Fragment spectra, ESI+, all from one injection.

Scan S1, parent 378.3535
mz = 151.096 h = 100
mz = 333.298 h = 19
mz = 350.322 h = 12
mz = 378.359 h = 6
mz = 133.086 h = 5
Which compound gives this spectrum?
Ion C21H48NO4+, likely [M+NH4]+ of C21H44O4; structure open. Estimated probability 0.72. Eluted at 2.3 min.
Peak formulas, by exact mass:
151.096 C6H15O4+
333.298 C19H41O4+ (loss of C2H7N)
378.359 C21H48NO4+ precursor
Possible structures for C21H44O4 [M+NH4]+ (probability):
2-[2-(2-pentadecoxyethoxy)ethoxy]ethanol, CCCCCCCCCCCCCCCOCCOCCOCCO: 0.42
something else: 0.58

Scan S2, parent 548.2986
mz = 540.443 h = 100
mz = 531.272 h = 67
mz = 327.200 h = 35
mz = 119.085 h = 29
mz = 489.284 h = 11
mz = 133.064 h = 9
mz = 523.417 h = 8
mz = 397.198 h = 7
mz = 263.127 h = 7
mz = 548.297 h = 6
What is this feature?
Ion formula probably C33H42NO6+. This scan alone may not settle the call. Eluted at 2.4 min.

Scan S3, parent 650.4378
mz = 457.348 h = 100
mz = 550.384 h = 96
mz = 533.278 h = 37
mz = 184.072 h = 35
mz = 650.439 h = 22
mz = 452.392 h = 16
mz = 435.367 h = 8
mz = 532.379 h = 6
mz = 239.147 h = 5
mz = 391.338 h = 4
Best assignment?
Ion formula probably C33H65NO9P+. This scan alone may not settle the call. Estimated probability 0.86. Eluted at 2.6 min.
Peak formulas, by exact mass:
184.072 C5H15NO4P+
239.147 C10H23O6+
391.338 C22H47O5+
435.367 C24H51O6+
457.348 C26H49O6+
550.384 C28H57NO7P+
650.439 C33H65NO9P+ precursor

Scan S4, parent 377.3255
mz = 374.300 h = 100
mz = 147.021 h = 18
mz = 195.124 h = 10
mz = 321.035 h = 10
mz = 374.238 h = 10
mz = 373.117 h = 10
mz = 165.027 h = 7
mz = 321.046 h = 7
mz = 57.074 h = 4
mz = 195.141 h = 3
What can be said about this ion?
The ion is C21H45O5+. This scan alone may not settle the call. Eluted at 2.2 min.

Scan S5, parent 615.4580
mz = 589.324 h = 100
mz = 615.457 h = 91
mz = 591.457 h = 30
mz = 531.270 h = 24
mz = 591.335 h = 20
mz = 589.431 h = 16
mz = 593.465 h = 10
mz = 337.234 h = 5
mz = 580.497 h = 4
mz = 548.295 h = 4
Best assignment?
Ion formula probably C36H64NaO6+. Another ion of the same compound would help confirm this. Much of the strong signal is not assigned to this ion. Eluted at 2.3 min.

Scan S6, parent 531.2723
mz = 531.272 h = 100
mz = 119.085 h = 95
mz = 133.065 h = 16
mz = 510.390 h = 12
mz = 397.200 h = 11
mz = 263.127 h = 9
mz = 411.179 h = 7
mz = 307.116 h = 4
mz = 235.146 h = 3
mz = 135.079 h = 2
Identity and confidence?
Ion formula probably C33H39O6+. Another ion of the same compound would help confirm this. Estimated probability 0.66. Eluted at 3.0 min.
Peak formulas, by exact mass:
119.085 C9H11+
133.065 C9H9O+
263.127 C15H19O4+
307.116 C16H19O6+
397.200 C24H29O5+
411.179 C24H27O6+
531.272 C33H39O6+ precursor

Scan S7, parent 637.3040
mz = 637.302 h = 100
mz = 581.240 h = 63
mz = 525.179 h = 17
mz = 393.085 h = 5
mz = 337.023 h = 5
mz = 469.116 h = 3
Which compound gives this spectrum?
Ion formula probably C33H51O8P2+. Another ion of the same compound would help confirm this. Estimated probability 0.75. Eluted at 2.7 min.
Peak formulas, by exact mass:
393.085 C15H23O8P2+
469.116 C21H27O8P2+
525.179 C25H35O8P2+
581.240 C29H43O8P2+ (loss of C4H8)
637.302 C33H51O8P2+ precursor

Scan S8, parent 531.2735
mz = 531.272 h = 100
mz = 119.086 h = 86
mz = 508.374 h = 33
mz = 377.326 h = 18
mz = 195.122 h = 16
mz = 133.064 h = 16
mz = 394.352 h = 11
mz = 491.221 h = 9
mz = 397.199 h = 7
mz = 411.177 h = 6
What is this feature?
Ion formula probably C33H39O6+. Another ion of the same compound would help confirm this. Estimated probability 0.83. Eluted at 2.2 min.
Peak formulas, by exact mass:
119.086 C9H11+
133.064 C9H9O+
195.122 C8H19O5+
397.199 C24H29O5+
411.177 C24H27O6+
531.272 C33H39O6+ precursor

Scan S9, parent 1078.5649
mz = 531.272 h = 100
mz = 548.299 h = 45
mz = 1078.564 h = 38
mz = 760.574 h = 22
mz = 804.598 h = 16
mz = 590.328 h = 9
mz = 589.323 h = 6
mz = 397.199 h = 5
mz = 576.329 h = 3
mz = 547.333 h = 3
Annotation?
Ion formula probably C66H80NO12+. Another ion of the same compound would help confirm this. Much of the strong signal is not assigned to this ion. Eluted at 2.2 min.

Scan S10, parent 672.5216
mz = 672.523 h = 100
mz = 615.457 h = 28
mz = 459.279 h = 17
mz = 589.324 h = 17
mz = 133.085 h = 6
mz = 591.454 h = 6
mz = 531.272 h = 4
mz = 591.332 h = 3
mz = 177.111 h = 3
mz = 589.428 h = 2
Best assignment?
Ion C34H74NO11+, likely [M+NH4]+ of C34H70O11; structure open. Eluted at 2.3 min.

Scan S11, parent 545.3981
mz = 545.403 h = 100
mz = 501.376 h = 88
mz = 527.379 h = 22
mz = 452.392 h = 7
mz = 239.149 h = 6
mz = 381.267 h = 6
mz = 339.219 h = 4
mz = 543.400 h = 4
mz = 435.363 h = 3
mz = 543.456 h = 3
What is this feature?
Ion formula probably C28H58NaO8+. Another ion of the same compound would help confirm this. Estimated probability 0.55. Eluted at 2.5 min.
Peak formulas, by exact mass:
239.149 C10H23O6+
545.403 C28H58NaO8+ precursor

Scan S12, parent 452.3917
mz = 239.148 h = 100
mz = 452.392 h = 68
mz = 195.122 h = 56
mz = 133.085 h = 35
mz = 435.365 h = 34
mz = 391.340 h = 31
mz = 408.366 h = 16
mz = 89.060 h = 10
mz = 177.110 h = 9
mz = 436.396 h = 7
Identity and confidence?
[M+NH4]+ of C24H50O6; a weak lead is CCCCCCCCCCCCCCOCCOCCOCCOCCOCCO or something close to it. Class: Organooxygen compounds. Estimated probability 0.50. Eluted at 2.6 min.
Peak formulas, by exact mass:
195.122 C8H19O5+
239.148 C10H23O6+
391.340 C22H47O5+ (loss of C2H7NO)
435.365 C24H51O6+ (loss of NH3)
452.392 C24H54NO6+ precursor
Possible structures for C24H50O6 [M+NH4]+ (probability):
CCCCCCCCCCCCCCOCCOCCOCCOCCOCCO: 0.43
CCCCCCCCCCCCC(C)OCCOCCOCCOCCOCCO (in silico): 0.05
something else: 0.52

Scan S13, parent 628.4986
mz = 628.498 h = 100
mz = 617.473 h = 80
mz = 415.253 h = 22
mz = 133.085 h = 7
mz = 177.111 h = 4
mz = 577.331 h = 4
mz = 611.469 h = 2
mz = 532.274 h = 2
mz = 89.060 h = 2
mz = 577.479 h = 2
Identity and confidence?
Ion C32H70NO10+, likely [M+NH4]+ of C32H66O10; structure open. Eluted at 2.3 min.

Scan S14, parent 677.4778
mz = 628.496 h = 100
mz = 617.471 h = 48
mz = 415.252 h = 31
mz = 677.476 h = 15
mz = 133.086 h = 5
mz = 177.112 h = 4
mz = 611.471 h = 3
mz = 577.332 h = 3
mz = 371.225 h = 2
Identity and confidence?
Ion formula probably C34H70NaO11+. Another ion of the same compound would help confirm this. Much of the strong signal is not assigned to this ion. Eluted at 2.3 min.

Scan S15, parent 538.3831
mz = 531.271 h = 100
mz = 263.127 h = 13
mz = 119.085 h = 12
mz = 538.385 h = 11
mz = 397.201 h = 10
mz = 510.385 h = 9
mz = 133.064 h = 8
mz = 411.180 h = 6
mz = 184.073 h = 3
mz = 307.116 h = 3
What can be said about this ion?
The ion is C27H57NO7P+. Much of the strong signal is not assigned to this ion. Eluted at 3.0 min.

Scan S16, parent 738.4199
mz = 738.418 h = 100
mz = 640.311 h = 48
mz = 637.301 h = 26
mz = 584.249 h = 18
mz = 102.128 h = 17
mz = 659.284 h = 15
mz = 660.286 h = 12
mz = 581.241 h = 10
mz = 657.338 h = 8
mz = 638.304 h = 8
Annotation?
Low-mass fragments fit 102.128 C6H16N+. Ranked ion formulas (unconfirmed): C42H60NO10+, score 0.14. Eluted at 2.7 min.

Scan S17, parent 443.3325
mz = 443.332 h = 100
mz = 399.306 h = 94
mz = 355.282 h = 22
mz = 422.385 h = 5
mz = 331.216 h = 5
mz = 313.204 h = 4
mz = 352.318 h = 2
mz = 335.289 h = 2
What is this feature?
Ion C23H48NaO6+, likely [M+Na]+ of C23H48O6; structure open. Class: Organooxygen compounds. Another ion of the same compound would help confirm this. Estimated probability 0.82. Eluted at 2.2 min.
Peak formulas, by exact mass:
399.306 C21H44NaO5+ (loss of C2H4O)
443.332 C23H48NaO6+ precursor

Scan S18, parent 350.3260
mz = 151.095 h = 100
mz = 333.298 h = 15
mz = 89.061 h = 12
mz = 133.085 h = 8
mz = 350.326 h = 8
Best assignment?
[M+NH4]+ of C19H40O4; a weak lead is 2-[2-(2-tridecoxyethoxy)ethoxy]ethanol, CCCCCCCCCCCCCOCCOCCOCCO or something close to it. Estimated probability 0.51. Eluted at 2.3 min.
Peak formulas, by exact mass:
151.095 C6H15O4+
333.298 C19H41O4+ (loss of NH3)
350.326 C19H44NO4+ precursor
Possible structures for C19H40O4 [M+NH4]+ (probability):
2-[2-(2-tridecoxyethoxy)ethoxy]ethanol, CCCCCCCCCCCCCOCCOCCOCCO: 0.51
something else: 0.49

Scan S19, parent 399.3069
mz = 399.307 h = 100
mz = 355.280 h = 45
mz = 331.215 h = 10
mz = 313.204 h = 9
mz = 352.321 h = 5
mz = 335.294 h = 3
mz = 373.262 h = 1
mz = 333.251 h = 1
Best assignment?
Ion C21H44NaO5+, likely [M+Na]+ of C21H44O5; structure open. Class: Organooxygen compounds. Another ion of the same compound would help confirm this. Estimated probability 0.88. Eluted at 2.2 min.
Peak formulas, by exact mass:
355.280 C19H40NaO4+ (loss of C2H4O)
399.307 C21H44NaO5+ precursor

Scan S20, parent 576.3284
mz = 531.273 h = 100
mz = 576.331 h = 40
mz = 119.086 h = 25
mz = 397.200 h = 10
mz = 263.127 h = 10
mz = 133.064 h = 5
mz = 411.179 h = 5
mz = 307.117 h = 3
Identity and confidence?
Neutral losses: C2H7N to 531.273. Low-mass fragments fit 119.086 C9H11+. Ranked ion formulas (unconfirmed): C28H51NO9P+, score 0.33; C35H46NO6+, score 0.12. Eluted at 2.9 min.

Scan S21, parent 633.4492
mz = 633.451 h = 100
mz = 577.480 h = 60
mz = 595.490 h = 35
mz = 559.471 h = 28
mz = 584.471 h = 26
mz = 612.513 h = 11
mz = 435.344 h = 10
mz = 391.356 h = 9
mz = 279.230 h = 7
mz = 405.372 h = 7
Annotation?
Ion formula probably C32H66NaO10+. Another ion of the same compound would help confirm this. Much of the strong signal is not assigned to this ion. Eluted at 2.4 min.

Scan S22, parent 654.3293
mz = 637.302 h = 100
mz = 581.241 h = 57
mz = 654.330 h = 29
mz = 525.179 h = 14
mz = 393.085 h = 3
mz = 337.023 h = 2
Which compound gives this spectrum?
Tentatively CC(C)(C)c1ccc(OP2(=O)OCC3(CO2)COP(=O)(Oc2ccc(C(C)(C)C)cc2C(C)(C)C)OC3)c(C(C)(C)C)c1 (C33H50O8P2, [M+NH4]+). Estimated probability 0.63. Eluted at 2.6 min.
Peak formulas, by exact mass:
525.179 C25H35O8P2+
581.241 C29H43O8P2+ (loss of C4H11N)
637.302 C33H51O8P2+ (loss of NH3)
654.330 C33H54NO8P2+ precursor
Possible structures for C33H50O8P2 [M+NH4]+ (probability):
CC(C)(C)c1ccc(OP2(=O)OCC3(CO2)COP(=O)(Oc2ccc(C(C)(C)C)cc2C(C)(C)C)OC3)c(C(C)(C)C)c1: 0.63
something else: 0.37

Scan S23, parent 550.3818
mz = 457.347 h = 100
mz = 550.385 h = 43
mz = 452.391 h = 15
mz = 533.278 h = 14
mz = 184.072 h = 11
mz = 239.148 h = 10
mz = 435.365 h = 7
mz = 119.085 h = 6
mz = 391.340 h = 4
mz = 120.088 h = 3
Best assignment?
Ion formula probably C28H57NO7P+. This scan alone may not settle the call. Eluted at 2.6 min.

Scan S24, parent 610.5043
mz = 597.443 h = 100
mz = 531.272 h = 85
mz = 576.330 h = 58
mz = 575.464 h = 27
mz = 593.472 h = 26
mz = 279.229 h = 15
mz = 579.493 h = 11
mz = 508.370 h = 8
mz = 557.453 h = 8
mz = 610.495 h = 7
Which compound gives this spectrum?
Ion formula probably C36H68NO6+. This scan alone may not settle the call. Much of the strong signal is not assigned to this ion. Eluted at 2.4 min.

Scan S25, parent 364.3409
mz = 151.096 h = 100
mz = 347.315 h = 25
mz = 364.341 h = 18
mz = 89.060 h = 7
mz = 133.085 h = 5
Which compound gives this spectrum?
Likely 2-[2-(2-tetradecoxyethoxy)ethoxy]ethanol, CCCCCCCCCCCCCCOCCOCCOCCO or a close isomer (C20H42O4, [M+NH4]+). Class: Organooxygen compounds. Estimated probability 0.72. Eluted at 2.8 min.
Peak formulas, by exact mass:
151.096 C6H15O4+
347.315 C20H43O4+ (loss of NH3)
364.341 C20H46NO4+ precursor
Possible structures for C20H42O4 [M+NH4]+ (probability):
2-[2-(2-tetradecoxyethoxy)ethoxy]ethanol, CCCCCCCCCCCCCCOCCOCCOCCO: 0.72
something else: 0.28

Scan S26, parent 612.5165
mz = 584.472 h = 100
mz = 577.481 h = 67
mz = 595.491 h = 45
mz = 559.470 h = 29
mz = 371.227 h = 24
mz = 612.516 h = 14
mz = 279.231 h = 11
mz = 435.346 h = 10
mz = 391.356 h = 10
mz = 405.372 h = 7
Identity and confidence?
Ion C36H70NO6+, likely [M+NH4]+ of C36H66O6; structure open. Estimated probability 0.76. Eluted at 2.3 min.
Peak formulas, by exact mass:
279.231 C18H31O2+
391.356 C26H47O2+
405.372 C27H49O2+
559.470 C36H63O4+ (loss of 2 H2O + NH3)
577.481 C36H65O5+ (loss of H2O + NH3)
595.491 C36H67O6+ (loss of NH3)
612.516 C36H70NO6+ precursor

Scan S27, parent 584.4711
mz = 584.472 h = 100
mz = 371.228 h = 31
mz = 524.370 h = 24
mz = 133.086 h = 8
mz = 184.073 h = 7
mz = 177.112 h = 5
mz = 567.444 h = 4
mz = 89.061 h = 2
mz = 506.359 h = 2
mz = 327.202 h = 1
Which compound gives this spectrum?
[M+NH4]+ of C30H62O9; a weak lead is CCCCCCCCCCCCCCOCCOCCOCCOCCOCCOCCOCCOCCO or something close to it. Estimated probability 0.51. Eluted at 2.3 min.
Peak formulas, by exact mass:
133.086 C6H13O3+
177.112 C8H17O4+
184.073 C9H12O4+•
371.228 C16H35O9+
567.444 C30H63O9+ (loss of NH3)
584.472 C30H66NO9+ precursor
Possible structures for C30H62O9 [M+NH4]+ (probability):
CCCCCCCCCCCCCCOCCOCCOCCOCCOCCOCCOCCOCCO: 0.42
CCCCCCCCCCCCC(C)OCCOCCOCCOCCOCCOCCOCCOCCO (in silico): 0.05
something else: 0.53

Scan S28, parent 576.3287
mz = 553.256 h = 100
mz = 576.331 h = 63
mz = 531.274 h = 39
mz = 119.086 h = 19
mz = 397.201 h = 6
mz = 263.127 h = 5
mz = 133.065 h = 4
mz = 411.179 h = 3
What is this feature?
Neutral losses: C2H7N to 531.274. Low-mass fragments fit 119.086 C9H11+. Eluted at 2.2 min.

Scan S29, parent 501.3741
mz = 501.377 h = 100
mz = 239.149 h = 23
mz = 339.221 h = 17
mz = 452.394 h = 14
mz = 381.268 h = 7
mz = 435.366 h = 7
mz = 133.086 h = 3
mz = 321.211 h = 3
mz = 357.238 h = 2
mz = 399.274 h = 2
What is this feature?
Ion formula probably C26H54NaO7+. This scan alone may not settle the call. Eluted at 2.5 min.

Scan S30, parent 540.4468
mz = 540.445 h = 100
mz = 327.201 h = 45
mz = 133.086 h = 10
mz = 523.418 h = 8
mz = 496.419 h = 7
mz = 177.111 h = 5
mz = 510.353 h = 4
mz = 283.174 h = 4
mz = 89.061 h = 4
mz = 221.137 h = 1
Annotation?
Ion C28H62NO8+, likely [M+NH4]+ of C28H58O8; structure open. Estimated probability 0.86. Eluted at 2.4 min.
Peak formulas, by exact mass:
283.174 C12H27O7+
327.201 C14H31O8+
523.418 C28H59O8+ (loss of NH3)
540.445 C28H62NO8+ precursor
Possible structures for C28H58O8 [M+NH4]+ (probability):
CCCCCCCCCCCCCCOCCOCCOCCOCCOCCOCCOCCO: 0.26
CCCCCCCCCCCCC(C)OCCOCCOCCOCCOCCOCCOCCO (in silico): 0.06
something else: 0.68

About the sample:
Source: Homo sapiens
Material: plasma
Title: Metabolomics Workbench ST000668 - GNPS - Diet manipulation on the lipidome
